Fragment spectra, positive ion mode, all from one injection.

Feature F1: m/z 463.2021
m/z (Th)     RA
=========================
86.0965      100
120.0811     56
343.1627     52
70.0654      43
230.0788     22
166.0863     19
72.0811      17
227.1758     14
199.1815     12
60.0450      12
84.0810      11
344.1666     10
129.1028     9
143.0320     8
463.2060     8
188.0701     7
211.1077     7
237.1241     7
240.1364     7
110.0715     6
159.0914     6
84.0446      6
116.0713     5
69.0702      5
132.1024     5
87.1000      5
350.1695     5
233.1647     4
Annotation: Fragments with one fitting formula: 159.0914 C10H11N2+, 129.1028 C6H13N2O+, 120.0811 C8H10N+, 116.0713 C5H10NO2+, 110.0715 C5H8N3+, 86.0965 C5H12N+, 84.0810 C5H10N+, 84.0446 C4H6NO+, 72.0811 C4H10N+, 70.0654 C4H8N+, 69.0702 C5H9+, 60.0450 C2H6NO+. Formula: undetermined. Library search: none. It comes off at 3.0 min.

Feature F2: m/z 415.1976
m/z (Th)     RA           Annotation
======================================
188.0709     100          C11H10NO2+
205.0974     32           C11H13N2O2+
86.0965      26           C5H12N+
159.0917     19           C10H11N2+
183.1131     17           C9H15N2O2+
146.0602     14           C9H8NO+
72.0811      12           C4H10N+
189.0742     12
199.1810     5
206.1008     4
187.0868     4
70.0654      4
132.0810     3
144.0811     3
84.0444      3
143.1183     3
227.1758     2
160.0949     2
130.0654     2
171.1130     2
211.1083     2
184.1166     2
170.0602     2
132.1023     2
147.0636     1
127.0868     1
120.0810     1
87.0998      1
Annotation: Ion C21H27N4O5+, likely [M+H]+ of C21H26N4O5; structure open. Class: Carboxylic acids and derivatives. Confidence 0.85. It comes off at 3.0 min.
Ranked candidates for C21H26N4O5 [M+H]+: CC(C)C(NC(=O)C1CCC(=O)N1)C(=O)NC(Cc1c[nH]c2ccccc12)C(=O)O (in silico): 0.14; none of these: 0.86

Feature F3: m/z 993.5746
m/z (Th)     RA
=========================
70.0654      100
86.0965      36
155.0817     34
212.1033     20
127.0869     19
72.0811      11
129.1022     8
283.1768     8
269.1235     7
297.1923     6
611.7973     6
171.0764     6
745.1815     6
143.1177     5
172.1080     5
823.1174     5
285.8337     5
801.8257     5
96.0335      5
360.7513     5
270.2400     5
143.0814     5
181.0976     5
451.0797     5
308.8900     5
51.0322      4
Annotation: Fragments with one fitting formula: 172.1080 C7H14N3O2+, 171.0764 C7H11N2O3+, 155.0817 C7H11N2O2+, 129.1022 C6H13N2O+, 127.0869 C6H11N2O+, 86.0965 C5H12N+, 72.0811 C4H10N+, 70.0654 C4H8N+. Formula: undetermined. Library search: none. It comes off at 3.0 min.

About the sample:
Organism or sample type: Clostridium scindens
Acquired on: Q Exactive
Preparation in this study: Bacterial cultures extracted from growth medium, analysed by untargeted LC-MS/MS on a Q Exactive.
Time: 72 h
Treatment: bile acids added
Material: bacterial culture
Strain: G000154505 | Clostridium scindens ATCC 35704
Project: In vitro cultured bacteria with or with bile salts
Tags: Bile acids, Mono-culture
Repository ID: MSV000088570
